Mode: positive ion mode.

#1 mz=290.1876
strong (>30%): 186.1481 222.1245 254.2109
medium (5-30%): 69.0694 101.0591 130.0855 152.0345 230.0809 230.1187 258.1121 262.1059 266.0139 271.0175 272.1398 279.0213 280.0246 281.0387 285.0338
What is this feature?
Precursor loses HCl to 254.2109, C5H8 to 222.1245. Small ions: 130.0855 C6H12NO2+, 101.0591 C5H9O2+, 69.0694 C5H9+. No formula scored well. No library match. RT = 334 s

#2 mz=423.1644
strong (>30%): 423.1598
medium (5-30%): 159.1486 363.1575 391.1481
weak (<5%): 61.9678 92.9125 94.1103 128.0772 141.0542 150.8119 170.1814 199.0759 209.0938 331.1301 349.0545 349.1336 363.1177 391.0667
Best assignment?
Small ions: 159.1486 C8H19N2O+, 141.0542 C7H9O3+. No formula scored well. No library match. RT = 337 s

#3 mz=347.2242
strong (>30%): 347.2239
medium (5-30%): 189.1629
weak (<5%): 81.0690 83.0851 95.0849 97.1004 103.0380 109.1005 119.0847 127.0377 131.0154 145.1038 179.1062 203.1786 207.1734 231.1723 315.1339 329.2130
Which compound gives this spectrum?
Precursor loses H2O to 329.2130. Formula candidates: C18H35O4S+ (score 0.60, explains 91%). If right, neutral C18H34O4S, [M+H]+. If C18H35O4S+: fragment formulas: 329.2130 C18H33O3S+, 207.1734 C14H23O+, 203.1786 C15H23+, 189.1629 C14H21+, 179.1062 C11H15O2+, 145.1038 C8H17S+, 131.0154 C5H7O2S+, 127.0377 C6H7O3+, 119.0847 C9H11+, 109.1005 C8H13+, 103.0380 C4H7O3+, 97.1004 C7H13+, 95.0849 C7H11+, 83.0851 C6H11+, 81.0690 C6H9+. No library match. RT = 337 s

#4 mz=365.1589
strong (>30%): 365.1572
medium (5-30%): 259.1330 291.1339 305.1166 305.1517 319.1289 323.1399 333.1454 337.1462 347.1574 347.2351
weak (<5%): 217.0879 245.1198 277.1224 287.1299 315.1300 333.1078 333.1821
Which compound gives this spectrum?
Best ion formula, uncertain: C19H25O7+. This scan alone may not settle the call. RT = 338 s

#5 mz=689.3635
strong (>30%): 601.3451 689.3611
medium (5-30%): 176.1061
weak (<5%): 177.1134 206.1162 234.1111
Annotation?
Formula candidates: C36H53N2O11+ (score 0.11, explains 67%). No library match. RT = 340 s

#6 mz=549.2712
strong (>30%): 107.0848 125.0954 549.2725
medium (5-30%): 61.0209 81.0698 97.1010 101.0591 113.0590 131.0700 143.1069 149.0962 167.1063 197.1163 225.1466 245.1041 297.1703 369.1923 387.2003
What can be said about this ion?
Small ions: 149.0962 C10H13O+, 131.0700 C6H11O3+, 125.0954 C8H13O+, 107.0848 C8H11+, 101.0591 C5H9O2+, 97.1010 C7H13+, 81.0698 C6H9+. No formula scored well. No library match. RT = 341 s

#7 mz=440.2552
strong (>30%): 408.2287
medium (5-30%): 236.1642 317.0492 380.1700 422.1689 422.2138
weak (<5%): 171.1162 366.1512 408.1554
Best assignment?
Precursor loses CH4O to 408.2287. Formula candidates: C23H39NO5P+ (score 0.18, explains 34%). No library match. RT = 344 s

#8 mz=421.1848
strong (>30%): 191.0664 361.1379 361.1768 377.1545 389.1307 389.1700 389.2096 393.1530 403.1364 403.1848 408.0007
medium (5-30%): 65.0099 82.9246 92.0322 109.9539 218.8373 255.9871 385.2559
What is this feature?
Ion formula C22H29O8+; adduct and structure open. This scan alone may not settle the call. RT = 350 s

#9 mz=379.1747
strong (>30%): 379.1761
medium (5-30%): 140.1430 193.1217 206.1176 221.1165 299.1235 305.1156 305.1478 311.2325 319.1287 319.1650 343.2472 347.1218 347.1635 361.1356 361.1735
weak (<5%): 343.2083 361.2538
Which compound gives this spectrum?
Best ion formula, uncertain: C20H27O7+. This scan alone may not settle the call. RT = 350 s

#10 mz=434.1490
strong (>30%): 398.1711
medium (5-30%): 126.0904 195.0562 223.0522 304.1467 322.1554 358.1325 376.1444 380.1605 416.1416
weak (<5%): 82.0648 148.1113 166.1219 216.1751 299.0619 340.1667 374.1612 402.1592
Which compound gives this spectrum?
Best ion formula, uncertain: C20H30Cl2NO5+. (p = 0.51). RT = 352 s.
Peaks:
82.0648 = C5H8N+
126.0904 = C7H12NO+
148.1113 = C10H14N+
166.1219 = C10H16NO+
195.0562 = C11H12ClO+
322.1554 = C18H25ClNO2+
340.1667 = C18H27ClNO3+ (loss of C2H3ClO2)
358.1325 = C18H26Cl2NO2+ (loss of C2H4O3)
380.1605 = C20H27ClNO4+ (loss of H3ClO)
398.1711 = C20H29ClNO5+ (loss of HCl)

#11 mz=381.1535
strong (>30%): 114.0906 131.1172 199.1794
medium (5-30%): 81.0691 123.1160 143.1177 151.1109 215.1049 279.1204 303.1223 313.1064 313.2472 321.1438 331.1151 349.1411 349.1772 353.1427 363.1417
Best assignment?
Precursor loses H2O to 363.1417. Small ions: 143.1177 C7H15N2O+, 131.1172 C6H15N2O+, 123.1160 C9H15+, 81.0691 C6H9+. No formula scored well. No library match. RT = 358 s

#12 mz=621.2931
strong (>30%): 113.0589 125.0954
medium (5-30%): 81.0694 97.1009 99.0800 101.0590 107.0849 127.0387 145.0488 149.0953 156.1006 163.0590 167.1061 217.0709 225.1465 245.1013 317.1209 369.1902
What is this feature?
Small ions: 149.0953 C10H13O+, 127.0387 C6H7O3+, 107.0849 C8H11+, 99.0800 C6H11O+, 97.1009 C7H13+, 81.0694 C6H9+. No formula scored well. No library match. RT = 360 s

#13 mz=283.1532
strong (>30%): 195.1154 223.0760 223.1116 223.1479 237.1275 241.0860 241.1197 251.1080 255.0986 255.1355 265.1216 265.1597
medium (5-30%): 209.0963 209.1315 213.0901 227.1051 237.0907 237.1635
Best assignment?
Ion formula C15H23O5+; adduct and structure open. This scan alone may not settle the call. RT = 362 s

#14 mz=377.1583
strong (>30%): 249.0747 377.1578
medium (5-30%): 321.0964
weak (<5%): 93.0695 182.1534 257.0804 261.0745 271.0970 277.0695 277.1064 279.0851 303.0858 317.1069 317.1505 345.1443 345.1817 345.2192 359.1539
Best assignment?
Ion C20H25O7+, likely [M+H]+ of C20H24O7; structure open. (p = 0.74). RT = 364 s.
Peaks:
93.0695 = C7H9+
249.0747 = C13H13O5+
257.0804 = C15H13O4+
261.0745 = C14H13O5+
277.0695 = C14H13O6+
277.1064 = C15H17O5+
279.0851 = C14H15O6+ (loss of C6H10O)
303.0858 = C16H15O6+ (loss of C4H10O)
321.0964 = C16H17O7+ (loss of C4H8)
377.1578 = precursor

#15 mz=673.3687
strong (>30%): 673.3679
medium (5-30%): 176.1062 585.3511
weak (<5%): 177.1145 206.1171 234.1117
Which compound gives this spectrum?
Formula candidates: C36H53N2O10+ (score 0.23, explains 69%). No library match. RT = 364 s

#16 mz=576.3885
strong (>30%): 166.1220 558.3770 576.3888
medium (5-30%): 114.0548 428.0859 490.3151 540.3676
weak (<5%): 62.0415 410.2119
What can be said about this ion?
Best ion formula, uncertain: C33H54NO7+. (p = 0.76). RT = 369 s.
Peaks:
114.0548 = C5H8NO2+
166.1220 = C10H16NO+
490.3151 = C28H44NO6+ (loss of C5H10O)
540.3676 = C33H50NO5+ (loss of 2 H2O)
558.3770 = C33H52NO6+ (loss of H2O)
576.3888 = precursor

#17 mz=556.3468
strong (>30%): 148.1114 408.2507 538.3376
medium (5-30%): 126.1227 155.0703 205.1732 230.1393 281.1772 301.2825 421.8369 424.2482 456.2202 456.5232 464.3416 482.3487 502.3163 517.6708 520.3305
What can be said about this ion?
Small ions: 155.0703 C8H11O3+, 148.1114 C10H14N+. No formula scored well. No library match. RT = 371 s

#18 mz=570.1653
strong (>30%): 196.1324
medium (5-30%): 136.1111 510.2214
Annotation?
Ion formula C21H32NO17+; adduct and structure open. Class: Carboxylic acids and derivatives. This scan alone may not settle the call. (p = 0.90). RT = 372 s.
Peaks:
196.1324 = C11H18NO2+

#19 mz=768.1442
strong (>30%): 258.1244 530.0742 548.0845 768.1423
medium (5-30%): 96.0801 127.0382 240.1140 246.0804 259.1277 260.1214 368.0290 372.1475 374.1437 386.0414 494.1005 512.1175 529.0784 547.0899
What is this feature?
Small ions: 127.0382 C6H7O3+, 96.0801 C6H10N+. No formula scored well. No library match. RT = 375 s

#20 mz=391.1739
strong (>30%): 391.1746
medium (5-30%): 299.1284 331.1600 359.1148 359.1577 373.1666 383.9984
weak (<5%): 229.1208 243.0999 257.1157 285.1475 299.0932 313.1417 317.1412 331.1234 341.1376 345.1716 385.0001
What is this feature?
Ion C21H27O7+, likely [M+H]+ of C21H26O7; structure open. RT = 376 s

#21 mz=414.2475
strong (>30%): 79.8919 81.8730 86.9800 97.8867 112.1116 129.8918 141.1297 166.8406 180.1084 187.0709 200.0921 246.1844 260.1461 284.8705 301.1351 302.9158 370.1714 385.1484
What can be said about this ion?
Best ion formula, uncertain: C21H36NO7+. This scan alone may not settle the call. RT = 379 s

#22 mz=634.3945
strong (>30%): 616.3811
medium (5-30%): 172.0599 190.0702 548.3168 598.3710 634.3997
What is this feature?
Ion C35H56NO9+, likely [M+H]+ of C35H55NO9; structure open. (p = 0.83). RT = 381 s.
Peaks:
172.0599 = C7H10NO4+
190.0702 = C7H12NO5+
598.3710 = C35H52NO7+ (loss of 2 H2O)
616.3811 = C35H54NO8+ (loss of H2O)
634.3997 = precursor

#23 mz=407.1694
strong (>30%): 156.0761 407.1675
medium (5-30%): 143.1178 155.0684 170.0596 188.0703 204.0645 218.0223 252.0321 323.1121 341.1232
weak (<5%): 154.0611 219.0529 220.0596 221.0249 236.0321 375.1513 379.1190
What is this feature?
Small ions: 156.0761 C6H10N3O2+, 143.1178 C7H15N2O+. No formula scored well. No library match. RT = 381 s

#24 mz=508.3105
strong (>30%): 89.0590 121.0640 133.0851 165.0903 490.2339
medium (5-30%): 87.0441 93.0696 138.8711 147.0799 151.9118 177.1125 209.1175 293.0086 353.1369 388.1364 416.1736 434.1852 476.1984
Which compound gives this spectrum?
[M+NH4]+ of C24H42O10, probably OCCOCCOCCOCCOCCOCCOCCOCCOCCOc1ccccc1. Class: Phenol ethers. (p = 0.74). RT = 383 s.
Structure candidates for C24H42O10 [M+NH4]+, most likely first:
OCCOCCOCCOCCOCCOCCOCCOCCOCCOc1ccccc1, p=0.74
other, p=0.26
Peaks:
87.0441 = C4H7O2+
89.0590 = C4H9O2+ from *CCOCCO
93.0696 = C7H9+
121.0640 = C8H9O+ from *CCOc1ccccc1
133.0851 = C6H13O3+ from *CCOCCOCCO
147.0799 = C10H11O+
165.0903 = C10H13O2+ from *CCOCCOc1ccccc1

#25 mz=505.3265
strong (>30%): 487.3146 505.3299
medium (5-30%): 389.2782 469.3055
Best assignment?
Precursor loses H2O to 487.3146. Formula candidates: C28H45N2O6+ (score 0.88, explains 63%). If right, neutral C28H44N2O6, [M+H]+. If C28H45N2O6+: peaks explained: 487.3146 C28H43N2O5+, 469.3055 C28H41N2O4+, 389.2782 C23H37N2O3+. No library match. RT = 385 s

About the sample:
Source given for the study: environmental samples
MS platform: LTQ Orbitrap Elite
Study design: Marine dissolved organic matter was collected from a pier over a diel cycle in 2022 and profiled by non-targeted LC-MS/MS in positive mode.
Extract: PPL solid-phase extraction
Material: seawater dissolved organic matter
Setting: coastal pier, diel sampling
Method: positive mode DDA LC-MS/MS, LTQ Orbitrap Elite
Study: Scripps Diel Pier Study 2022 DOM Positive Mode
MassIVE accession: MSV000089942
